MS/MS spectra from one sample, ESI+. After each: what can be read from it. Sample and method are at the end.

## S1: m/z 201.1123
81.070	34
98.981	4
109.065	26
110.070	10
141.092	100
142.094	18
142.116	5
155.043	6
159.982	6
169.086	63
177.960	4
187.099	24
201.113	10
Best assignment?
Composition C10H17O4+; not identified further. This scan alone may not settle the call. It comes off at 4.6 min.

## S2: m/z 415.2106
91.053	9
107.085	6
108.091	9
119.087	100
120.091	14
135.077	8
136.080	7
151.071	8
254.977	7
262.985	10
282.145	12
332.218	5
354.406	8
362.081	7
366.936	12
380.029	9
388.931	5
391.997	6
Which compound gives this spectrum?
Ion formula probably C24H31O6+. It comes off at 6.1 min.
Annotated peaks: 119.087: C9H11+; 107.085: C8H11+; 91.053: C7H7+

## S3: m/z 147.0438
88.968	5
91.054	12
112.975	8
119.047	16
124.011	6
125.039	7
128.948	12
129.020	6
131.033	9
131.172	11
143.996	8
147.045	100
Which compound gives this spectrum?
Composition C9H7O2+; not identified further. It comes off at 3.0 min.

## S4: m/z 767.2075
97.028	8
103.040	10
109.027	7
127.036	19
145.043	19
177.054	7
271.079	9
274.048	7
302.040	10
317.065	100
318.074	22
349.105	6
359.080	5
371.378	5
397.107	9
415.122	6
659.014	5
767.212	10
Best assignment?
Ion formula probably C34H39O20+. This scan alone may not settle the call. It comes off at 3.3 min.
Annotated peaks: 415.122: C18H23O11+; 397.107: C25H17O5+; 359.080: C11H19O13+; 349.105: C21H17O5+; 317.065: C16H13O7+; 271.079: C12H15O7+; 177.054: C10H9O3+; 103.040: C4H7O3+; 97.028: C5H5O2+

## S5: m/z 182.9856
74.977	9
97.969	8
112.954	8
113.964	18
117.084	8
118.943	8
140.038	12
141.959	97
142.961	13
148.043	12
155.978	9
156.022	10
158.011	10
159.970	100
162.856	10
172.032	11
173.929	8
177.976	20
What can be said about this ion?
Reads as inorganic or metal-containing ion. It comes off at 1.2 min.

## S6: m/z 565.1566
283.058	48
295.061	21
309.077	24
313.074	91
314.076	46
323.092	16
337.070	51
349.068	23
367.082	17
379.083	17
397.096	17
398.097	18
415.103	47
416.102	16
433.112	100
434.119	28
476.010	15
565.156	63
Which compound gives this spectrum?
[M+H]+ of C26H28O14; a weak lead is O=c1cc(-c2ccc(O)cc2)oc2c(C3OC(CO)C(O)C(O)C3OC3OC(CO)C(O)C3O)c(O)cc(O)c12 or something close to it. It comes off at 2.3 min.
Annotated peaks: 565.156: C26H29O14+ precursor; 433.112: C21H21O10+; 415.103: C21H19O9+; 397.096: C14H21O13+; 367.082: C20H15O7+; 337.070: C19H13O6+; 323.092: C19H15O5+; 313.074: C10H17O11+; 309.077: C18H13O5+; 295.061: C17H11O5+; 283.058: C16H11O5+
Possible structures for C26H28O14 [M+H]+ (probability): Isovitexin 2''-O-arabinoside, O=c1cc(-c2ccc(O)cc2)oc2cc(O)c(C3OC(CO)C(O)C(O)C3OC3OCC(O)C(O)C3O)c(O)c12, p=0.10; O=c1cc(-c2ccc(O)cc2)oc2c(C3OC(CO)C(O)C(O)C3OC3OCC(O)C(O)C3O)c(O)cc(O)c12, p=0.06; O=c1cc(-c2ccc(O)cc2)oc2c(C3OC(CO)C(O)C(O)C3OC3OC(CO)C(O)C3O)c(O)cc(O)c12, p=0.04; none of these, p=0.80

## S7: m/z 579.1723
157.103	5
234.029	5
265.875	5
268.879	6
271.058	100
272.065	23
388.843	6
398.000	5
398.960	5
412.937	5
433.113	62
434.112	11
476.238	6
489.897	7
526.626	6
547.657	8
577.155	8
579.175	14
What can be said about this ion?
Ion C27H31O14+, likely [M+H]+ of C27H30O14; structure open. This scan alone may not settle the call. It comes off at 2.7 min.
Annotated peaks: 579.175: C27H31O14+ precursor; 433.113: C21H21O10+; 271.058: C15H11O5+

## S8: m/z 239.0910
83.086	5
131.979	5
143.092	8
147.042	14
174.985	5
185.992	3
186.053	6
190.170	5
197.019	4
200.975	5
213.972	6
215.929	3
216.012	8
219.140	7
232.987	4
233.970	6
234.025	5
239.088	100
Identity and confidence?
Ion formula probably C10H16NaO5+. Another ion of the same compound would help confirm this. It comes off at 2.9 min.

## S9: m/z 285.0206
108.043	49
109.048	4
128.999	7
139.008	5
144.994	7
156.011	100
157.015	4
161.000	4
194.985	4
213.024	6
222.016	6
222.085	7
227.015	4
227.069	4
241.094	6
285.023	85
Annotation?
Ranked ion formulas (unconfirmed): C7H13N2O6S2+ 0.17. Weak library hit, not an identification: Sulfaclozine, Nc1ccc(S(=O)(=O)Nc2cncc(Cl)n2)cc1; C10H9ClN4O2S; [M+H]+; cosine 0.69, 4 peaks. It comes off at 2.2 min.

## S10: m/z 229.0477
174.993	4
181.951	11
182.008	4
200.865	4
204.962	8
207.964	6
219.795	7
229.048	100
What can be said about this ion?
Composition C11H10NaO4+; not identified further. Another ion of the same compound would help confirm this. It comes off at 4.2 min.

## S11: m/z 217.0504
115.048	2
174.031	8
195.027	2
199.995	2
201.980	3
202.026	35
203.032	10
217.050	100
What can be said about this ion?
Likely Bergapten, COc1c2ccoc2cc2oc(=O)ccc12 or a close isomer (C12H8O4, [M+H]+). Likely class: Coumarins and derivatives. It comes off at 4.4 min.
Possible structures for C12H8O4 [M+H]+ (probability): Bergapten, COc1c2ccoc2cc2oc(=O)ccc12, p=0.45; methoxsalen, COc1c2occc2cc2ccc(=O)oc12, p=0.06; 4-methoxyfuro[2,3-f]chromen-7-one, COc1cc2oc(=O)ccc2c2occc12, p=0.06; none of these, p=0.43

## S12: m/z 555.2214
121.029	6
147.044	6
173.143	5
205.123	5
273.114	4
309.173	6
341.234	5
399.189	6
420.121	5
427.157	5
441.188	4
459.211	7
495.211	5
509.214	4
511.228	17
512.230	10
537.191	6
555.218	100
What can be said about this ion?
Ion formula probably C28H36NaO10+. This scan alone may not settle the call. It comes off at 3.5 min.

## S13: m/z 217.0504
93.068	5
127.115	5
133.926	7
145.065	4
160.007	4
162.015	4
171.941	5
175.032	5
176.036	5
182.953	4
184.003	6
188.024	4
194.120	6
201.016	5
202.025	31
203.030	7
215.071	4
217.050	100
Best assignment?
Composition C12H9O4+; not identified further. This scan alone may not settle the call. It comes off at 4.3 min.

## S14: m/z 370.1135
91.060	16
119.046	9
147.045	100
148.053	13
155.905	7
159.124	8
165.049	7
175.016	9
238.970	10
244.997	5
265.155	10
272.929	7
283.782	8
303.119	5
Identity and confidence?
Ion formula probably C16H20NO9+. This scan alone may not settle the call. It comes off at 3.0 min.

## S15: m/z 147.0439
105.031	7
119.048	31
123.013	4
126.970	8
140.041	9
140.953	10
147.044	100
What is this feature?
Ion formula probably C9H7O2+. It comes off at 3.0 min.

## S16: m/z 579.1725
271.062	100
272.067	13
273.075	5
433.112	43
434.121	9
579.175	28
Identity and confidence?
Composition C27H31O14+; not identified further. This scan alone may not settle the call. It comes off at 2.7 min.

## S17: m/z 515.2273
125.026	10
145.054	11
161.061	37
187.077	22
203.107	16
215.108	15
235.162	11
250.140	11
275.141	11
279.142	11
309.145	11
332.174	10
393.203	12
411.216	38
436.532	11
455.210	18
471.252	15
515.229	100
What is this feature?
Ion formula probably C28H35O9+. It comes off at 5.3 min.

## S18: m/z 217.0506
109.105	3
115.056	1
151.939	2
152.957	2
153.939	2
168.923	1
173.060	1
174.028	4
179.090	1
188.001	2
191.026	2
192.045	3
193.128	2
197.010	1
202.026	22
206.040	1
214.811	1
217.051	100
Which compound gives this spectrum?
No formula scored well. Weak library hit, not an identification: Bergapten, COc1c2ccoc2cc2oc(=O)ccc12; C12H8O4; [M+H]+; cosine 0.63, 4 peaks. It comes off at 4.3 min.

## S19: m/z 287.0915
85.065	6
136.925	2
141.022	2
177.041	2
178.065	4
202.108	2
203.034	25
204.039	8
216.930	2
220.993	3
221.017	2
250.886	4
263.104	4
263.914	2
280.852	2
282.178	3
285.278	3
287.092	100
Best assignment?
Ion formula probably C16H15O5+. It comes off at 5.1 min.

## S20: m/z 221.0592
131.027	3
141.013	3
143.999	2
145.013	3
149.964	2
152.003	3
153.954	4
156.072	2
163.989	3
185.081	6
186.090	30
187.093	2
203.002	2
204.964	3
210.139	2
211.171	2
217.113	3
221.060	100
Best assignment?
Ion C10H10ClN4+, likely [M+H]+ of C10H9ClN4; structure open. This scan alone may not settle the call. It comes off at 1.3 min.
Annotated peaks: 221.060: C10H10ClN4+ precursor; 185.081: C10H9N4+

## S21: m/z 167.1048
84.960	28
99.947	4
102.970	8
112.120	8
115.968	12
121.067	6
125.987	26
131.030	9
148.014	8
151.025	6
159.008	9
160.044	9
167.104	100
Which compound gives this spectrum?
Ion formula probably C8H16NaO2+. This scan alone may not settle the call. It comes off at 2.0 min.

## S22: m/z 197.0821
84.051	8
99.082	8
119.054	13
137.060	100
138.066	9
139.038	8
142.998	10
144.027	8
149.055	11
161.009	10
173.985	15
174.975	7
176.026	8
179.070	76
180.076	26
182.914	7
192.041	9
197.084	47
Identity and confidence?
Ion C10H13O4+, likely [M+H]+ of C10H12O4; structure open. This scan alone may not settle the call. It comes off at 2.0 min.
Annotated peaks: 179.070: C10H11O3+; 139.038: C7H7O3+; 137.060: C8H9O2+

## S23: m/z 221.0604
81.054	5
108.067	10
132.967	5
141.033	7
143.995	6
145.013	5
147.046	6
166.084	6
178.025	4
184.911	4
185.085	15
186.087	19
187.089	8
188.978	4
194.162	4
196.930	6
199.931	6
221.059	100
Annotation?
Composition C10H10ClN4+; not identified further. This scan alone may not settle the call. It comes off at 1.3 min.

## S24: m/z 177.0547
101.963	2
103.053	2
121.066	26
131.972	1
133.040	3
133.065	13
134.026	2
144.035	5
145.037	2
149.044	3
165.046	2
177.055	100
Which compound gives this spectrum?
Composition C10H9O3+; not identified further. This scan alone may not settle the call. It comes off at 3.3 min.

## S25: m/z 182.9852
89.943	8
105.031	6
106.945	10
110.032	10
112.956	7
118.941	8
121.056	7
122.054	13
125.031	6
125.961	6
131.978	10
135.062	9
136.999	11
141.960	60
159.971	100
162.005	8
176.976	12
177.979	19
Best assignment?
Reads as inorganic or metal-containing ion. It comes off at 1.2 min.

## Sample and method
Organism: Citrus medica
Instrument: maXis 4G
Study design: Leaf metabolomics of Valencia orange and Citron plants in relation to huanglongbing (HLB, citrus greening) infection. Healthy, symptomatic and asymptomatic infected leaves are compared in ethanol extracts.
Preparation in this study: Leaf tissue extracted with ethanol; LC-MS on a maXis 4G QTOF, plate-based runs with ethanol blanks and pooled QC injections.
Strain: Citron
Extract: ethanol
Material: leaf
Title: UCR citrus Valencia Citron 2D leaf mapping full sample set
